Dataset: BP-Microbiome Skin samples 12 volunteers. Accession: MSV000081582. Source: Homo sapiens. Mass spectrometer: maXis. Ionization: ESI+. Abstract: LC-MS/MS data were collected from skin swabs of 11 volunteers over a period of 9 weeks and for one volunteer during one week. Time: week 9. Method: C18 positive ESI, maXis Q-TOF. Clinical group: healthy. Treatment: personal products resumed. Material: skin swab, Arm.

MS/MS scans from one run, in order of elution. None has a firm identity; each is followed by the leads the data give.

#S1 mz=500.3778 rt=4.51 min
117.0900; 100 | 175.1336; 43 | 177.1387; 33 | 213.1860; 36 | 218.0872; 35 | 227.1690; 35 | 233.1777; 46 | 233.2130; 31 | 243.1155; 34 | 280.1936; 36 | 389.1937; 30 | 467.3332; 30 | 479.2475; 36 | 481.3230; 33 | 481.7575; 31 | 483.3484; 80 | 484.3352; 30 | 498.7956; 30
Neutral losses: NH3 to 483.3484. No formula scored well. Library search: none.

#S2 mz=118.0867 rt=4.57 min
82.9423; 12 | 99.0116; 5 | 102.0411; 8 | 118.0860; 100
Tentative composition C5H12NO2+.

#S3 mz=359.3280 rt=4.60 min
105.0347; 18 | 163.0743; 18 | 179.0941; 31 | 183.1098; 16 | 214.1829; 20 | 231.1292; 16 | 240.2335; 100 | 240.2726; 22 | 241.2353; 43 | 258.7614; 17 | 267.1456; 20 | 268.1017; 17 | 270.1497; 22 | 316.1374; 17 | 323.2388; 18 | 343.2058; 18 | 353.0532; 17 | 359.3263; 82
Composition C20H43N2O3+; not identified further. A better scan would help confirm this. Some main peaks are unassigned, so the spectrum may be mixed.

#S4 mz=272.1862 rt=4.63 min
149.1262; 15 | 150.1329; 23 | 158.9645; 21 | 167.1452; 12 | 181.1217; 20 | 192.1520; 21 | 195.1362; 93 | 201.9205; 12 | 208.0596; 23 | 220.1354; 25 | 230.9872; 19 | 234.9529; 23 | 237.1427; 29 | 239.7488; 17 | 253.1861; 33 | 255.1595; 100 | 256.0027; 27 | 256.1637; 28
Tentative composition C14H26NO4+.

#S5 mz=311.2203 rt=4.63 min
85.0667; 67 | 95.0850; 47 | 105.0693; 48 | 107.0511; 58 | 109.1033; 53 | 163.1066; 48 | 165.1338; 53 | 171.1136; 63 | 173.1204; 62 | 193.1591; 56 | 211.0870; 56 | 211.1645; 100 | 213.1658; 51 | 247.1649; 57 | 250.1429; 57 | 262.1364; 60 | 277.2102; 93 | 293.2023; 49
Tentative composition C18H31O4+. A better scan would help confirm this. Some main peaks are unassigned, so the spectrum may be mixed.

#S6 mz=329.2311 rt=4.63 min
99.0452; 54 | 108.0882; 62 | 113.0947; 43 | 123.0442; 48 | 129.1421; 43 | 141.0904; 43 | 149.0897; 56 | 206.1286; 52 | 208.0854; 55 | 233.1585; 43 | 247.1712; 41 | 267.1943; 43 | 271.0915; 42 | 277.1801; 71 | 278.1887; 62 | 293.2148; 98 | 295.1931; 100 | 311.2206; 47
Tentative composition C18H33O5+. A better scan would help confirm this.

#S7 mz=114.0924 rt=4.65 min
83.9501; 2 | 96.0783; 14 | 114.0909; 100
Composition C6H12NO+; not identified further. A better scan would help confirm this.

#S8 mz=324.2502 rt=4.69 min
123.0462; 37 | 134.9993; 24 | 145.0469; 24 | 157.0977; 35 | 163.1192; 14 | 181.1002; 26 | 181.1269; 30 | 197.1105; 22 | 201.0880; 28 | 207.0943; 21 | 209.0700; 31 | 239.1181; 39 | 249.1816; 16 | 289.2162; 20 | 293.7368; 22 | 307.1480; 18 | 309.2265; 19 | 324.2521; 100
Tentative composition C17H35NNaO3+. This ion alone may not settle the call. Some main peaks are unassigned, so the spectrum may be mixed.
